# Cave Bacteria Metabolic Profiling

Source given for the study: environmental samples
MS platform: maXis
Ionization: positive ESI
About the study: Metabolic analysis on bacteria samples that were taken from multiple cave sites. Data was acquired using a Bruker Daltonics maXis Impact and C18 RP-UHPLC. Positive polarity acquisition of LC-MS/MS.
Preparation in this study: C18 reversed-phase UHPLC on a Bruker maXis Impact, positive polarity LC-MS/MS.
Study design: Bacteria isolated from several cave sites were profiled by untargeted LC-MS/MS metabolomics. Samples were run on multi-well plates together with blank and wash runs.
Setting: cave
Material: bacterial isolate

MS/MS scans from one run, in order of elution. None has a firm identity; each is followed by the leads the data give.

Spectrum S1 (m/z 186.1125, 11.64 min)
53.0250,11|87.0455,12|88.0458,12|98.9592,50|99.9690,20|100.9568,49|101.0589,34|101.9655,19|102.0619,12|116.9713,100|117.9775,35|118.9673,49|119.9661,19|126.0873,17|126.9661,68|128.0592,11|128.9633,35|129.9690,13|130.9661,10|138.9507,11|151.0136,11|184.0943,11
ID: Ion formula probably C9H16NO3+. This spectrum alone may not be enough to confirm it. Much of the strong signal is not assigned to this ion.

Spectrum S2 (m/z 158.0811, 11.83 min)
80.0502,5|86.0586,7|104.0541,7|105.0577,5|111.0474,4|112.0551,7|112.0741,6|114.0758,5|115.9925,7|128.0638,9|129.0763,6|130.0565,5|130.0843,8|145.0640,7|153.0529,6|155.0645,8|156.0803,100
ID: The ion is C7H12NO3+. A better scan would help confirm this. Much of the strong signal is not assigned to this ion.

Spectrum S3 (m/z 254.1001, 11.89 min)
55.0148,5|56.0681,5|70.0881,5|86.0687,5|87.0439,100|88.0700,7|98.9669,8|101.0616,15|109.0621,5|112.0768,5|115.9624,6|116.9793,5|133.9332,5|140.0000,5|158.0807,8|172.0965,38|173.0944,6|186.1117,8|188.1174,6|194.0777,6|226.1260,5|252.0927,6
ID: Tentatively 2-[acetyl(2-acetyloxyethyl)amino]ethyl acetate, CC(=O)OCCN(CCOC(C)=O)C(C)=O (C10H17NO5, [M+Na]+). A better scan would help confirm this.
Annotated peaks: 55.0148 = CH4NaO+ | 87.0439 = C4H7O2+ | 101.0616 = C5H9O2+ | 109.0621 = C5H10NaO+ | 112.0768 = C6H10NO+ | 116.9793 = CH2NaO5+ | 194.0777 = C8H13NNaO3+
Chance of each structure for C10H17NO5 [M+Na]+: 0.59 2-[acetyl(2-acetyloxyethyl)amino]ethyl acetate, CC(=O)OCCN(CCOC(C)=O)C(C)=O | 0.41 none of these
